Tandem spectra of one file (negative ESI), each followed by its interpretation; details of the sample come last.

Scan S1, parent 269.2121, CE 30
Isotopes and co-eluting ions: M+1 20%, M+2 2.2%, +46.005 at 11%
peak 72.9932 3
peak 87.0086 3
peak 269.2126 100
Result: Likely formula C16H30O3 ([M-H]-, ion C16H29O3-). A better scan would help confirm this. (p = 0.81). Retention 1.8 min.
Peaks:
269.2126: precursor
87.0086: C3H3O3-
72.9932: C2HO3-

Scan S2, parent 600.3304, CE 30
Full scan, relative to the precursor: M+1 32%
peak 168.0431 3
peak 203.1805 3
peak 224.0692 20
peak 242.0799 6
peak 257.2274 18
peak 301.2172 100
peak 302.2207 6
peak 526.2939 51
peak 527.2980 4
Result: A weak lead: LPC 20:5, C28H48NO7P, [M+CH3COO]-. (p = 0.52). Retention 1.8 min.
Peaks:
526.2939: C27H45NO7P- (loss of C3H6O2)
301.2172: C20H29O2-
257.2274: C19H29-
242.0799: C7H17NO6P-
224.0692: C7H15NO5P-

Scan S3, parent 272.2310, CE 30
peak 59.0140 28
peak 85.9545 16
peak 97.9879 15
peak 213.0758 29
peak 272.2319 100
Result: Best ion formula, uncertain: C16H31O3-. The selected precursor is its M+1 isotope peak. Retention 1.8 min.

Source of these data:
Mass spectrometer: Thermo Orbitrap ID-X Tribrid
Method: negative mode lipidomics, C18
Run type: pooled QC
This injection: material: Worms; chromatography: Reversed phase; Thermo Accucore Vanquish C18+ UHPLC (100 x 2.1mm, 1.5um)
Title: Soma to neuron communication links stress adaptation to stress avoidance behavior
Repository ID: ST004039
